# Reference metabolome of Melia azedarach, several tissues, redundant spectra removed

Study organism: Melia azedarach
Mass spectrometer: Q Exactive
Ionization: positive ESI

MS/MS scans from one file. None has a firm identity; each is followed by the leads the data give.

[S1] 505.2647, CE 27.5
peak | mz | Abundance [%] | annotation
1 | 469.3346 | 62 | 
2 | 451.3213 | 50 | 
3 | 397.2754 | 56 | 
4 | 257.2118 | 43 | C15H29O3+
5 | 221.1898 | 36 | C15H25O+
6 | 197.1327 | 47 | C15H17+
7 | 185.1325 | 57 | C14H17+
8 | 171.1170 | 36 | C13H15+
9 | 165.0911 | 45 | C10H13O2+
10 | 159.1171 | 63 | C12H15+
11 | 157.1015 | 54 | C12H13+
12 | 147.1170 | 49 | C11H15+
13 | 145.1011 | 75 | C11H13+
14 | 143.0857 | 38 | C11H11+
15 | 133.1013 | 65 | C10H13+
16 | 131.0859 | 43 | C10H11+
17 | 123.1171 | 59 | C9H15+
18 | 121.1016 | 64 | C9H13+
19 | 119.0859 | 84 | C9H11+
20 | 109.1015 | 90 | C8H13+
21 | 107.0861 | 86 | C8H11+
22 | 105.0703 | 83 | C8H9+
23 | 97.1016 | 36 | C7H13+
24 | 97.0655 | 34 | C6H9O+
25 | 95.0861 | 100 | C7H11+
26 | 93.0705 | 72 | C7H9+
27 | 91.0548 | 57 | C7H7+
28 | 85.0290 | 44 | C4H5O2+
29 | 83.0862 | 37 | C6H11+
30 | 81.0706 | 89 | C6H9+
31 | 81.0342 | 38 | C5H5O+
32 | 79.0548 | 39 | C6H7+
33 | 69.0707 | 64 | C5H9+
34 | 69.0343 | 56 | C4H5O+
35 | 67.0551 | 54 | C5H7+
36 | 55.0551 | 37 | C4H7+
Interpretation: Ion formula probably C24H41O11+.

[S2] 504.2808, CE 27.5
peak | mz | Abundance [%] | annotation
1 | 504.2785 | 8 | C24H42NO10+ precursor
2 | 406.2074 | 14 | C18H32NO9+ (C6H10O lost)
3 | 376.2328 | 11 | C18H34NO7+
4 | 342.2278 | 19 | C18H32NO5+
5 | 244.1546 | 70 | C12H22NO4+
6 | 226.1438 | 21 | C12H20NO3+
7 | 214.1803 | 100 | C12H24NO2+
8 | 208.1343 | 4 | C12H18NO2+
9 | 196.1700 | 5 | C12H22NO+
10 | 142.0864 | 7 | C7H12NO2+
11 | 129.0551 | 4 | C6H9O3+
12 | 116.1074 | 28 | C6H14NO+
13 | 111.0444 | 8 | C6H7O2+
14 | 101.0601 | 6 | C5H9O2+
15 | 99.0811 | 7 | C6H11O+
16 | 98.0969 | 8 | C6H12N+
17 | 96.0815 | 5 | C6H10N+
18 | 86.0608 | 16 | C4H8NO+
19 | 85.0291 | 6 | C4H5O2+
20 | 83.0500 | 5 | C5H7O+
21 | 71.0864 | 7 | C5H11+
22 | 69.0343 | 6 | C4H5O+
23 | 55.0552 | 7 | C4H7+
Interpretation: Ion formula probably C24H42NO10+.

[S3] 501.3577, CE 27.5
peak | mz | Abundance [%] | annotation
1 | 451.3192 | 47 | 
2 | 433.3102 | 61 | C30H41O2+ (CH8O3 lost)
3 | 405.3162 | 28 | C29H41O+ (C2H8O4 lost)
4 | 327.2328 | 100 | C22H31O2+
5 | 309.2214 | 80 | C22H29O+
6 | 291.2111 | 35 | 
7 | 281.2265 | 30 | C21H29+
8 | 225.1639 | 36 | C17H21+
9 | 223.1480 | 26 | C17H19+
10 | 213.1641 | 27 | C16H21+
11 | 211.1480 | 36 | C16H19+
12 | 209.1330 | 33 | C16H17+
13 | 199.1487 | 26 | C15H19+
14 | 197.1326 | 29 | C15H17+
15 | 185.1325 | 44 | C14H17+
16 | 183.1174 | 50 | C14H15+
17 | 173.1329 | 52 | C13H17+
18 | 171.1171 | 36 | C13H15+
19 | 169.1015 | 62 | C13H13+
20 | 159.1169 | 49 | C12H15+
21 | 157.1014 | 45 | C12H13+
22 | 155.0856 | 25 | C12H11+
23 | 147.1171 | 25 | C11H15+
24 | 145.1012 | 48 | C11H13+
25 | 133.1012 | 37 | C10H13+
26 | 131.0858 | 40 | C10H11+
27 | 121.1014 | 39 | C9H13+
28 | 119.0856 | 52 | C9H11+
29 | 107.0861 | 54 | C8H11+
30 | 105.0705 | 54 | C8H9+
31 | 95.0863 | 61 | C7H11+
32 | 93.0706 | 82 | C7H9+
33 | 91.0548 | 31 | C7H7+
34 | 81.0707 | 49 | C6H9+
35 | 79.0549 | 33 | C6H7+
36 | 67.0550 | 36 | C5H7+
Interpretation: Ion C31H49O5+, likely [M+H]+ of C31H48O5; structure open.
Structure candidates for C31H48O5 [M+H]+, most likely first: 0.06 COC(=O)C(CCC=C(C)C)C1C(O)CC2(C)C3=CCC4C(C)(C)C(=O)CCC4(C)C3CC(O)C12C; 0.06 poricoic acid GM, C=C(C)C1CCC2=C(CCC3(C)C(C(CCC=C(C)C)C(=O)O)C(O)CC23C)C1(C)CCC(=O)OC; 0.04 COC(=O)C(CCC=C(C)C)C1C(O)CC2(C)C3=CCC4C(C)(CO)C(=O)CCC4(C)C3CCC12C; 0.84 other
